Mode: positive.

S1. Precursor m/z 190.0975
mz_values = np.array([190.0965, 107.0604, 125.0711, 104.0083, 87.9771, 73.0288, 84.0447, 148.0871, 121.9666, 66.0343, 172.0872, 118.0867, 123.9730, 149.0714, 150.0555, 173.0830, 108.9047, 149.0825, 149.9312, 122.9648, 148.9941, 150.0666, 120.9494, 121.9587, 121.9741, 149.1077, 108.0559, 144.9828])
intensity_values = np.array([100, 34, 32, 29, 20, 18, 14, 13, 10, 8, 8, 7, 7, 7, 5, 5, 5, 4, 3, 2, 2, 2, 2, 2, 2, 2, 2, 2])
Ion formula probably C10H12N3O+. It comes off at 7.6 min.
Possible structures for C10H11N3O [M+H]+ (probability): Cc1cc(C)n2c(=O)cc(C)nc2n1 (in silico) 0.11; something else 0.89
Assigned peaks: 190.0965 precursor; 172.0872 C10H10N3+ (loss of H2O); 150.0666 C7H8N3O+ (loss of C3H4); 149.0714 C8H9N2O+ (loss of C2H3N); 148.0871 C8H10N3+ (loss of C2H2O); 125.0711 C6H9N2O+ (loss of C4H3N); 108.0559 C5H6N3+ (loss of C5H6O); 107.0604 C6H7N2+ (loss of C4H5NO); 84.0447 C4H6NO+ (loss of C6H6N2); 66.0343 C4H4N+ (loss of C6H8N2O)

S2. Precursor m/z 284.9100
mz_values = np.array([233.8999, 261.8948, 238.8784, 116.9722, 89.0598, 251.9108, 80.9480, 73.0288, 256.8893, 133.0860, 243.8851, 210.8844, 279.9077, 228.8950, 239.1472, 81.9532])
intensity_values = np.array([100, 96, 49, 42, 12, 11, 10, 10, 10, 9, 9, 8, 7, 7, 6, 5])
Reads as inorganic or metal-containing ion. It comes off at 7.6 min.

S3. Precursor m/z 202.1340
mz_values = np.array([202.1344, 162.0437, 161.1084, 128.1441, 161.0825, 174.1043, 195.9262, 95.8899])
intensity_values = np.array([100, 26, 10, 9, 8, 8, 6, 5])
Ion formula probably C12H16N3+. A better scan would help confirm this. It comes off at 7.7 min.

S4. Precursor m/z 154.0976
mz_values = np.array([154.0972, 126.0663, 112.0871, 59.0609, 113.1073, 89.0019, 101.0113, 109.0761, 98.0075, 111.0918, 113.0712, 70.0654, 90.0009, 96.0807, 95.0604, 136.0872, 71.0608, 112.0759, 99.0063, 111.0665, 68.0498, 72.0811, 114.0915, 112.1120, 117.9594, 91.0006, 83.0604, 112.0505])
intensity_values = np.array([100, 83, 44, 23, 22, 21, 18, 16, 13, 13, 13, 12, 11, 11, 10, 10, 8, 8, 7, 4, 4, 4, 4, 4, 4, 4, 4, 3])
C7H12N3O+; most likely C7H11N3O as [M+H]+. No structure assigned. It comes off at 7.5 min.
Possible structures for C7H11N3O [M+H]+ (probability): N-Acetylhistamine, CC(=O)NCCc1c[nH]cn1 0.34; something else 0.66
Assigned peaks: 154.0972 precursor; 136.0872 C7H10N3+ (loss of H2O); 126.0663 C5H8N3O+ (loss of C2H4); 114.0915 C6H12NO+ (loss of CN2); 113.0712 C5H9N2O+ (loss of C2H3N); 112.0871 C5H10N3+ (loss of C2H2O); 112.0759 C6H10NO+ (loss of CH2N2); 112.0505 C4H6N3O+ (loss of C3H6); 111.0918 C6H11N2+ (loss of HNCO); 109.0761 C6H9N2+ (loss of CH3NO); 96.0807 C6H10N+ (loss of CH2N2O); 95.0604 C5H7N2+ (loss of C2H5NO); 83.0604 C4H7N2+ (loss of C3H5NO); 72.0811 C4H10N+ (loss of C3H2N2O); 71.0608 C3H7N2+ (loss of C4H5NO); 70.0654 C4H8N+ (loss of C3H4N2O); 68.0498 C4H6N+ (loss of C3H6N2O); 59.0609 C2H7N2+ (loss of C5H5NO)

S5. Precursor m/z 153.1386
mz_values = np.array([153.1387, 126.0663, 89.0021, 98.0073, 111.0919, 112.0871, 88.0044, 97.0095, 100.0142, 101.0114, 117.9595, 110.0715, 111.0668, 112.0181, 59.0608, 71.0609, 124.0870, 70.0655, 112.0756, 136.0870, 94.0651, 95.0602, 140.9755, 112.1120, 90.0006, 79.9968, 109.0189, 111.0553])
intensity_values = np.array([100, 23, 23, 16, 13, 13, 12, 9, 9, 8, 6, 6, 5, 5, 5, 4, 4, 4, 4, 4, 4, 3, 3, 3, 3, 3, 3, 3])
Ion formula probably C9H17N2+. A better scan would help confirm this. It comes off at 7.6 min.

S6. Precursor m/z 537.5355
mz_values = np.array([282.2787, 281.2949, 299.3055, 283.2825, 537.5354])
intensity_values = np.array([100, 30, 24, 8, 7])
[M+H]+ of C34H68N2O2; a weak lead is N-[2-(hexadecanoylamino)ethyl]hexadecanamide, CCCCCCCCCCCCCCCC(=O)NCCNC(=O)CCCCCCCCCCCCCCC or something close to it. Likely class: Fatty Acyls. It comes off at 7.7 min.
Possible structures for C34H68N2O2 [M+H]+ (probability): N-[2-(hexadecanoylamino)ethyl]hexadecanamide, CCCCCCCCCCCCCCCC(=O)NCCNC(=O)CCCCCCCCCCCCCCC 0.68; something else 0.32
Assigned peaks: 537.5354 precursor; 299.3055 C18H39N2O+; 282.2787 C18H36NO+; 281.2949 C18H37N2+

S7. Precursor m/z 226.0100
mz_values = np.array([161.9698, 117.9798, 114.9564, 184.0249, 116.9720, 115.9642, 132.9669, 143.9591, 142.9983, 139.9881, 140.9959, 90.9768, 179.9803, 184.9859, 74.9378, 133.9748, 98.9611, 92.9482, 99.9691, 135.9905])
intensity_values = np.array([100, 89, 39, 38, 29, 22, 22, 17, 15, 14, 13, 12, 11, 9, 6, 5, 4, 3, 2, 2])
Reads as inorganic or metal-containing ion. It comes off at 7.5 min.

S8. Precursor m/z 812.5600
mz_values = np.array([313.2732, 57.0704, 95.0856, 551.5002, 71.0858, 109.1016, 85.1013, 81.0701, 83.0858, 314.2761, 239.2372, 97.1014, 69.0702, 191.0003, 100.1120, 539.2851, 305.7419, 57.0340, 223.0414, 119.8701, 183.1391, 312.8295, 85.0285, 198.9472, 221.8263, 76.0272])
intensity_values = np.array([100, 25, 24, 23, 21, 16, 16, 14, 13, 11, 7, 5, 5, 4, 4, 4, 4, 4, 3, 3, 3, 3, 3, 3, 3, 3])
Fragments with one fitting formula: 109.1016 C8H13+, 97.1014 C7H13+, 95.0856 C7H11+, 85.1013 C6H13+, 83.0858 C6H11+, 81.0701 C6H9+, 71.0858 C5H11+. No formula scored well. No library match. It comes off at 7.7 min.

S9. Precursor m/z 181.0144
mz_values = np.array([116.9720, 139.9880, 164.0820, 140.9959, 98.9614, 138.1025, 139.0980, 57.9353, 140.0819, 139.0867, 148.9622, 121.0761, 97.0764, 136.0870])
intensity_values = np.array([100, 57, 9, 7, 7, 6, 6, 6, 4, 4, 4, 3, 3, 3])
Likely nickel adduct ion: NiC6H9N3+. It comes off at 7.6 min.

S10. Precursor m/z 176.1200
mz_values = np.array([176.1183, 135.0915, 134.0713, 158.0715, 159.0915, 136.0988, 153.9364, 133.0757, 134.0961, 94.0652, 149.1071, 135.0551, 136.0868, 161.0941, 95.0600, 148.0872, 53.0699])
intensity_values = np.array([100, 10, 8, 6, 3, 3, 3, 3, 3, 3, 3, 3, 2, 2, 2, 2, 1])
Ion formula probably C10H14N3+. It comes off at 7.6 min.
Assigned peaks: 176.1183 precursor; 161.0941 C9H11N3+•; 159.0915 C10H11N2+ (loss of NH3); 149.1071 C9H13N2+ (loss of HCN); 148.0872 C8H10N3+ (loss of C2H4); 136.0988 C8H12N2+•; 136.0868 C7H10N3+ (loss of C3H4); 135.0915 C8H11N2+ (loss of C2H3N); 134.0961 C9H12N+ (loss of CH2N2); 134.0713 C7H8N3+ (loss of C3H6); 133.0757 C8H9N2+ (loss of C2H5N); 95.0600 C5H7N2+ (loss of C5H7N); 94.0652 C6H8N+ (loss of C4H6N2)

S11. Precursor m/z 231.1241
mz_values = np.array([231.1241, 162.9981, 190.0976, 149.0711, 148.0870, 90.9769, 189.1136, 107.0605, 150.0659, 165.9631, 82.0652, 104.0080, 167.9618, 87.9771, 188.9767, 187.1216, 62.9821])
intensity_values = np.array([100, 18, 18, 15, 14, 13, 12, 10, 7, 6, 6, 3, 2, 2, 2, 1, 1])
Composition C12H15N4O+; not identified further. A better scan would help confirm this. It comes off at 7.6 min.
Assigned peaks: 231.1241 precursor; 190.0976 C10H12N3O+ (loss of C2H3N); 189.1136 C10H13N4+ (loss of C2H2O); 150.0659 C7H8N3O+ (loss of C5H7N); 149.0711 C8H9N2O+ (loss of C4H6N2); 148.0870 C8H10N3+ (loss of C4H5NO); 107.0605 C6H7N2+ (loss of C6H8N2O); 82.0652 C5H8N+ (loss of C7H7N3O)

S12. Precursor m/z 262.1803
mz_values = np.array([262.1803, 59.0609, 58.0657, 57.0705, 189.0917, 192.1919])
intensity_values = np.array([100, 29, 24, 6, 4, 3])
Composition C16H24NO2+; not identified further. A better scan would help confirm this. It comes off at 7.5 min.
Assigned peaks: 262.1803 precursor; 189.0917 C12H13O2+ (loss of C4H11N); 58.0657 C3H8N+; 57.0705 C4H9+

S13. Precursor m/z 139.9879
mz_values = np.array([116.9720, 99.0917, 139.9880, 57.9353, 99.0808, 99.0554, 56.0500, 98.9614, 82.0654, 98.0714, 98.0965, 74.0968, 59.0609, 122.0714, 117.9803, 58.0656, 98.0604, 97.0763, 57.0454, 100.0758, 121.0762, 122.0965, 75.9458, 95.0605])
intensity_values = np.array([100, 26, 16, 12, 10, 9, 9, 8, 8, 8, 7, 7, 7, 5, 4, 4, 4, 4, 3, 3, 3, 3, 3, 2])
Likely nickel adduct ion: NiC4H6N2+. It comes off at 7.5 min.

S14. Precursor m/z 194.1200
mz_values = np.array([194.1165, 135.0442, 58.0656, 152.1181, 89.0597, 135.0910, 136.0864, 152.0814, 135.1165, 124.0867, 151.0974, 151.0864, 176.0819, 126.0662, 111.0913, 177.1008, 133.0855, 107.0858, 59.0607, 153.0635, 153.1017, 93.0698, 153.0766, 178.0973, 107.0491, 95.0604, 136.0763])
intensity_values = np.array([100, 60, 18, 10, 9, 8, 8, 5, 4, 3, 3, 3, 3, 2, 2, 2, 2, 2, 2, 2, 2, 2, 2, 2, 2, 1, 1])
C11H16NO2+; most likely C11H15NO2 as [M+H]+. No structure assigned. It comes off at 7.6 min.
Assigned peaks: 194.1165 precursor; 135.1165 C10H15+ (loss of CHNO2); 135.0442 C8H7O2+ (loss of C3H9N); 58.0656 C3H8N+ (loss of C8H8O2)

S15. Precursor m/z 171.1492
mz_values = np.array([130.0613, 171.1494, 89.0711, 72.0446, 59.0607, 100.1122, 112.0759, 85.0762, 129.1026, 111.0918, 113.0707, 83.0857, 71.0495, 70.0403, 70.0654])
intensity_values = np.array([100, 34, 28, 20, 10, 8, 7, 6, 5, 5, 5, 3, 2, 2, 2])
C9H19N2O+; most likely C9H18N2O as [M+H]+. No structure assigned. Much of the strong signal is not assigned to this ion. It comes off at 7.6 min.

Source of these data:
Instrument: Q Exactive
Method: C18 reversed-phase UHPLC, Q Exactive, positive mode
Run type: blank
Title: EMP 500 Metabolomics
Keywords: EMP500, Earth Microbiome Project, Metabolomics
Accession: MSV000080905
